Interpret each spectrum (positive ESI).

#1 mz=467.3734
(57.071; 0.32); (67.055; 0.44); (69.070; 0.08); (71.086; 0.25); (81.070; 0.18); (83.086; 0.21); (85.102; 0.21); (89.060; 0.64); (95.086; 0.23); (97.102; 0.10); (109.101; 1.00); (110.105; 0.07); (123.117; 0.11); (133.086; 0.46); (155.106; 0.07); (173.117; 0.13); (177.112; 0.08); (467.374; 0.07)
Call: Assigned ions: 109.101 C8H13+, 71.086 C5H11+, 67.055 C5H7+, 57.071 C4H9+. Tentative composition C28H51O5+. RT = 23.7 min

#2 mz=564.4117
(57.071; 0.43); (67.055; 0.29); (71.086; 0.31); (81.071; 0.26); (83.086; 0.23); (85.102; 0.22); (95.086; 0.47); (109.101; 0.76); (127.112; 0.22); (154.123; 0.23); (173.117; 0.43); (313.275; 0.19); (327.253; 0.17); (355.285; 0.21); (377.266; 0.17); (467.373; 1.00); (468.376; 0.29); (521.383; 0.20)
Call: Fragments with one fitting formula: 109.101 C8H13+, 95.086 C7H11+, 71.086 C5H11+. Formula candidates: C29H58NO9+ 0.54. RT = 23.7 min

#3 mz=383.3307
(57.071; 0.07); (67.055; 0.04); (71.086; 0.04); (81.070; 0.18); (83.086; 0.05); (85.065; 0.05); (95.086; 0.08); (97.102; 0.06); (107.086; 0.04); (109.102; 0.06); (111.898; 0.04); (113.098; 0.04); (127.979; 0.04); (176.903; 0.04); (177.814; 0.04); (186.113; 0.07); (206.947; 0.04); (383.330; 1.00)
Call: C27H43O+; most likely C27H42O as [M+H]+. No structure assigned. This scan alone may not settle the call. RT = 23.7 min.
Chance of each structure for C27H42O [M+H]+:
  3,5-cholestadien-7-one, CC(C)CCCC(C)C1CCC2C3C(=O)C=C4C=CCCC4(C)C3CCC12C (0.33)
  CC(C)CCCC(C)C1CCC2C3CC=C4C(=O)C=CCC4(C)C3CCC12C (0.06)
  CC(C)CCCC(C)C1CCC2C3C(C=O)=C4C=CCCC4(C)C3CCC12C (0.04)
  something else (0.57)

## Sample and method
Species: Streptomyces nojiriensis
Instrument: Q Exactive HF
Study design: Test upload of LC-MS data from Streptomyces nojiriensis, strain JCM3382, with three runs that appear to be replicates.
Strain: JCM3382
Project: Test upload 20210730 test Data set
Repository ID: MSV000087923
